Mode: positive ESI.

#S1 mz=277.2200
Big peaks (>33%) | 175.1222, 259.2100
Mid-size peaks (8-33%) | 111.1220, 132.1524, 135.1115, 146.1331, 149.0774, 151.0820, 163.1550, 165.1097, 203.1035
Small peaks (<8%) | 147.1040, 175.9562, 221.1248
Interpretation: Losses from the precursor: H2O to 259.2100. Observed at 1459 s.

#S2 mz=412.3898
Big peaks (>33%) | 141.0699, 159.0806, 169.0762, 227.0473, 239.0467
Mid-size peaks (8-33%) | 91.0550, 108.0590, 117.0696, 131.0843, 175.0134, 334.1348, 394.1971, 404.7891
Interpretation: Fragments with one fitting formula: 141.0699 C11H9+, 117.0696 C9H9+, 91.0550 C7H7+. Often a marker: 91.0550 (benzyl or tropylium); isomers are possible. Observed at 1545 s.

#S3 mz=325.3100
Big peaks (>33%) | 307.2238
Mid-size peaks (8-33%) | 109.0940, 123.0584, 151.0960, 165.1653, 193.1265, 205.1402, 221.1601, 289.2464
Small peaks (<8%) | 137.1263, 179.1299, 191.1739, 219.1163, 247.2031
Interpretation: Composition C21H41O2+; not identified further. A better scan would help confirm this. Much of the strong signal is not assigned to this ion. Observed at 1416 s.

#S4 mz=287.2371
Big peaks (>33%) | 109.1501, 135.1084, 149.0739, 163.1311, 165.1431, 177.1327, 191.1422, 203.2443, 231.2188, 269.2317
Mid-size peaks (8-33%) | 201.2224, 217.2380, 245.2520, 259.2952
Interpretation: Tentative composition C20H31O+. Much of the strong signal is not assigned to this ion. Observed at 1484 s.

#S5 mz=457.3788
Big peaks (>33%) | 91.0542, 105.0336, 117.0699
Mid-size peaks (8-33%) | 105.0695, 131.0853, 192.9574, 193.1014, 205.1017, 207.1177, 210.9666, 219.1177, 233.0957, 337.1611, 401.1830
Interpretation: Candidate ion formulas, none certain: C29H49N2O2+ 0.50. Fragments with one fitting formula: 131.0853 C10H11+, 117.0699 C9H9+, 105.0695 C8H9+, 91.0542 C7H7+. Often a marker: 91.0542 (benzyl or tropylium); isomers are possible. Observed at 1364 s.

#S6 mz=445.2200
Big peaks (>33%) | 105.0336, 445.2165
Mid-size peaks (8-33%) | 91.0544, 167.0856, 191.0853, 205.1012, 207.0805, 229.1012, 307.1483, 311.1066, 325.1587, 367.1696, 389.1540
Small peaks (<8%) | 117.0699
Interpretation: Fragments with one fitting formula: 117.0699 C9H9+, 91.0544 C7H7+. Observed at 1423 s.

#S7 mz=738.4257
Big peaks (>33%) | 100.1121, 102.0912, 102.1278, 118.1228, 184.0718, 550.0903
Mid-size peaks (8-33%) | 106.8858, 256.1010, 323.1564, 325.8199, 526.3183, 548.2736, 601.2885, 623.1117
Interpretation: Fragments with one fitting formula: 118.1228 C6H16NO+, 102.1278 C6H16N+, 100.1121 C6H14N+. Observed at 1497 s.

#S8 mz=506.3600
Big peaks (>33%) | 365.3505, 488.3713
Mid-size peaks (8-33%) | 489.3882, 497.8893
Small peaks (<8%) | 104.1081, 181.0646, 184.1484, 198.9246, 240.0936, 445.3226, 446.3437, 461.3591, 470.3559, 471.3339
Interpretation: Composition C26H53NO6P+; not identified further. A better scan would help confirm this. Observed at 1420 s.

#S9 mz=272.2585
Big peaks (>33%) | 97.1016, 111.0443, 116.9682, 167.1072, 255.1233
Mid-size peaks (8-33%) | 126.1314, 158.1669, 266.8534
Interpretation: Tentative composition C16H34NO2+. Observed at 1476 s.

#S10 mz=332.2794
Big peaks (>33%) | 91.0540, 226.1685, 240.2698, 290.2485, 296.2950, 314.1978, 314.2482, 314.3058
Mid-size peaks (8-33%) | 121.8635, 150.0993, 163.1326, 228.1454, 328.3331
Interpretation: Tentative composition C18H38NO4+. A better scan would help confirm this. Observed at 1448 s.

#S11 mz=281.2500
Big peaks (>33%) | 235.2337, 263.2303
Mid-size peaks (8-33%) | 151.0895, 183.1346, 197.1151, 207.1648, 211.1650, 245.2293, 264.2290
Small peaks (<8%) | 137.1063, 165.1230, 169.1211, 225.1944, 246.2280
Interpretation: Losses from the precursor: 2 H2O to 245.2293. Observed at 1393 s.

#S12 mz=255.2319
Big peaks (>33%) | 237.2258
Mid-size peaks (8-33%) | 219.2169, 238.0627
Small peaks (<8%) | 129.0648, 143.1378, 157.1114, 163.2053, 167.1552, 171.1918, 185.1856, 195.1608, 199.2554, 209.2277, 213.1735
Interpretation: Composition C16H31O2+; not identified further. A better scan would help confirm this. Much of the strong signal is not assigned to this ion. Observed at 1369 s.

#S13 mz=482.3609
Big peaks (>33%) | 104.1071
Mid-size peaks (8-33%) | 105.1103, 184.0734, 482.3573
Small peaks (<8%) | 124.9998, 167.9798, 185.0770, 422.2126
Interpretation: Likely the lipid LPC O-16:0 (C24H52NO6P, [M+H]+). (p = 0.87). Observed at 1403 s.
Assigned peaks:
- 104.1071 C5H14NO+
- 124.9998 C2H6O4P+
- 184.0734 C5H15NO4P+
- 482.3573 precursor

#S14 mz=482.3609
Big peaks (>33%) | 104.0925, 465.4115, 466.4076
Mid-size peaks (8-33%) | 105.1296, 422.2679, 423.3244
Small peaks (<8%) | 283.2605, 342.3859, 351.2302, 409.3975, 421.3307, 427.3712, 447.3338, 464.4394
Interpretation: Composition C24H53NO6P+; not identified further. A better scan would help confirm this. Observed at 1404 s.

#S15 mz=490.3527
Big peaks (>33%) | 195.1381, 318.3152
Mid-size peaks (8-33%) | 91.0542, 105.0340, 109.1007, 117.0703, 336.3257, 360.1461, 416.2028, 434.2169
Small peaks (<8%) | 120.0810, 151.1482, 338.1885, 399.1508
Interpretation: Candidate ion formulas, none certain: C29H48NO5+ 0.64. If C29H48NO5+: assigned ions: 336.3257 C22H42NO+, 318.3152 C22H40N+, 195.1381 C12H19O2+, 151.1482 C11H19+, 120.0810 C8H10N+, 117.0703 C9H9+, 109.1007 C8H13+, 105.0340 C7H5O+, 91.0542 C7H7+. Observed at 1554 s.

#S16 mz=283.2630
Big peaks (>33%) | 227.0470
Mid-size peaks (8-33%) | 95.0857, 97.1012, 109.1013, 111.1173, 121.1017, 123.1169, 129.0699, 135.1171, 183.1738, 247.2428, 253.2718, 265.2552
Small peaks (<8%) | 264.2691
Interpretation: C18H35O2+; most likely C18H34O2 as [M+H]+. No structure assigned. Observed at 1520 s.

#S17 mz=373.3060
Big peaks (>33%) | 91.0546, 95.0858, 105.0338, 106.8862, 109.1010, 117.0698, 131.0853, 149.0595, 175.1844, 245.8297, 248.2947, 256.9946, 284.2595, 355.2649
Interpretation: Tentative composition C20H41N2O4+. A better scan would help confirm this. (p = 0.81). Observed at 1446 s.
Assigned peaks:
- 91.0546 C7H7+
- 95.0858 C7H11+
- 105.0338 C7H5O+
- 109.1010 C8H13+
- 117.0698 C9H9+
- 131.0853 C10H11+
- 149.0595 C9H9O2+
- 284.2595 C17H34NO2+ (loss of C3H7NO2)

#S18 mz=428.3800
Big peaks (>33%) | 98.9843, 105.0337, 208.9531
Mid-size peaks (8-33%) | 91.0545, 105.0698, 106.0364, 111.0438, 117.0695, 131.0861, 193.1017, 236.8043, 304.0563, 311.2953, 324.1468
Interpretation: Fragments with one fitting formula: 131.0861 C10H11+, 117.0695 C9H9+, 105.0698 C8H9+, 91.0545 C7H7+. Often a marker: 91.0545 (benzyl or tropylium); isomers are possible. Observed at 1373 s.

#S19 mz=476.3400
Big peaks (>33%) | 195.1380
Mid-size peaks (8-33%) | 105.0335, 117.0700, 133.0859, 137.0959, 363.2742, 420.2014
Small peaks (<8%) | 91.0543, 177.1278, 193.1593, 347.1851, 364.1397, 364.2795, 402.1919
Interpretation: Candidate ion formulas, none certain: C25H50NO5S+ 0.29. Fragments with one fitting formula: 117.0700 C9H9+, 91.0543 C7H7+. Observed at 1445 s.

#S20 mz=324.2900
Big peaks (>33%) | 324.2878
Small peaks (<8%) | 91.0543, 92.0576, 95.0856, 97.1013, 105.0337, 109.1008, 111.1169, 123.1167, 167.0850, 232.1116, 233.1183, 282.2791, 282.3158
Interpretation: Tentative composition C20H38NO2+. A better scan would help confirm this. Observed at 1437 s.

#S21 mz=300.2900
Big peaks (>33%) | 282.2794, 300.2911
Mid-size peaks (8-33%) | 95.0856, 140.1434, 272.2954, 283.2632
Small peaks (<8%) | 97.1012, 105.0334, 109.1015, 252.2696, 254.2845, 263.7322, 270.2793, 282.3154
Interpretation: [M+H]+ of C18H37NO2; a weak lead is Palmitoylethanolamide, CCCCCCCCCCCCCCCC(=O)NCCO or something close to it. Class: Organonitrogen compounds. (p = 0.57). Observed at 1470 s.
Assigned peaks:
- 95.0856 C7H11+
- 97.1012 C7H13+
- 109.1015 C8H13+ (loss of C10H25NO2)
- 140.1434 C9H18N+ (loss of C9H20O2)
- 252.2696 C17H34N+ (loss of CH4O2)
- 254.2845 C17H36N+ (loss of CH2O2)
- 270.2793 C17H36NO+ (loss of CH2O)
- 272.2954 C17H38NO+ (loss of CO)
- 282.2794 C18H36NO+ (loss of H2O)
- 283.2632 C18H35O2+ (loss of NH3)
- 300.2911 precursor
Structure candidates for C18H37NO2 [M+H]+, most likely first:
- Palmitoylethanolamide, CCCCCCCCCCCCCCCC(=O)NCCO, p=57%
- 2-aminoethyl hexadecanoate, CCCCCCCCCCCCCCCC(=O)OCCN, p=3%
- something else, p=40%

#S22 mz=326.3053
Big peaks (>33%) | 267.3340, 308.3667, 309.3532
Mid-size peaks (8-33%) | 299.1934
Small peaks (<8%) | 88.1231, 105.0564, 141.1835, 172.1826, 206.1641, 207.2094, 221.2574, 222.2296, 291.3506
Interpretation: Composition C20H40NO2+; not identified further. Much of the strong signal is not assigned to this ion. Observed at 1548 s.

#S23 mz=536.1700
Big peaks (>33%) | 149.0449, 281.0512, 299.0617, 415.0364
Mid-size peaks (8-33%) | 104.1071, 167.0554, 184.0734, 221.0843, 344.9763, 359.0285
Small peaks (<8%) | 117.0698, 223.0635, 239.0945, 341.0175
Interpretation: Fragments with one fitting formula: 117.0698 C9H9+, 104.1071 C5H14NO+. Observed at 1461 s.

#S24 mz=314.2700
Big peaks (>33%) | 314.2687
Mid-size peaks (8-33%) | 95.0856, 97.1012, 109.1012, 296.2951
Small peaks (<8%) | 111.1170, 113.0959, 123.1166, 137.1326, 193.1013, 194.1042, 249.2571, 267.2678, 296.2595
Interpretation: C18H36NO3+; most likely C18H35NO3 as [M+H]+. No structure assigned. (p = 0.79). Observed at 1469 s.
Assigned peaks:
- 95.0856 C7H11+
- 97.1012 C7H13+
- 109.1012 C8H13+
- 111.1170 C8H15+
- 113.0959 C7H13O+
- 123.1166 C9H15+ (loss of C9H21NO3)
- 137.1326 C10H17+ (loss of C8H19NO3)
- 296.2595 C18H34NO2+ (loss of H2O)
- 314.2687 precursor

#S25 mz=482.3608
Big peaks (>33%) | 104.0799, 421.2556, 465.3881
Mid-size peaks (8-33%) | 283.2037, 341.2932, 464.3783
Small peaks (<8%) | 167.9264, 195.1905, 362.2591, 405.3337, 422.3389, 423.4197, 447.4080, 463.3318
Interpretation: Composition C24H53NO6P+; not identified further. A better scan would help confirm this. Much of the strong signal is not assigned to this ion. Observed at 1412 s.

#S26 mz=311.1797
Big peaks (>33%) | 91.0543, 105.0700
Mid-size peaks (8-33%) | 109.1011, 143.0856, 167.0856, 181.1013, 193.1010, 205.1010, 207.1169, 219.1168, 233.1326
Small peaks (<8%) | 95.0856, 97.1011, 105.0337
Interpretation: Candidate ion formulas, none certain: C24H23+ 0.75; C16H27N2O2S+ 0.17. If C24H23+: fragment formulas: 233.1326 C18H17+, 219.1168 C17H15+, 207.1169 C16H15+, 205.1010 C16H13+, 193.1010 C15H13+, 181.1013 C14H13+, 167.0856 C13H11+, 143.0856 C11H11+, 109.1011 C8H13+, 105.0700 C8H9+, 97.1011 C7H13+, 95.0856 C7H11+, 91.0543 C7H7+. Losses from the precursor: C6H6 to 233.1326. Observed at 1558 s.

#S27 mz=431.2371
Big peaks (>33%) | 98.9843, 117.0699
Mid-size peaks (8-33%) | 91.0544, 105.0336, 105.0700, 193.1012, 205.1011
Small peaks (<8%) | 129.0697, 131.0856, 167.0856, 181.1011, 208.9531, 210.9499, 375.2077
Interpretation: Fragments with one fitting formula: 131.0856 C10H11+, 129.0697 C10H9+, 117.0699 C9H9+, 105.0700 C8H9+, 91.0544 C7H7+. Often a marker: 91.0544 (benzyl or tropylium); isomers are possible. Observed at 1549 s.

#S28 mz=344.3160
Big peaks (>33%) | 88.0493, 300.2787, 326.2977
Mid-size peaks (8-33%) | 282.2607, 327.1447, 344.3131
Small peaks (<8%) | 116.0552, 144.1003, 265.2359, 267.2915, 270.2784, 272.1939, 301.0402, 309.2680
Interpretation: Composition C20H42NO3+; not identified further. Much of the strong signal is not assigned to this ion. Observed at 1538 s.

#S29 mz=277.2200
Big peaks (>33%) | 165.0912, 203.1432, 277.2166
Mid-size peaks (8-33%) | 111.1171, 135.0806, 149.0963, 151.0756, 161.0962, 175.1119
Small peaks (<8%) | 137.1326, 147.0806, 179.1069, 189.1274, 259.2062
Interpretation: Unknown. Observed at 1393 s.

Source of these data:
Organism: Homo sapiens
Acquired on: LTQ Orbitrap Velos
This injection: extract: MPLEx chloroform/methanol, lipid phase; time: 36 h; material: primary human airway epithelial cells; method: lipidomics, positive mode, LC-MS/MS, LTQ Orbitrap Velos; treatment: icMERS-CoV infection
Title: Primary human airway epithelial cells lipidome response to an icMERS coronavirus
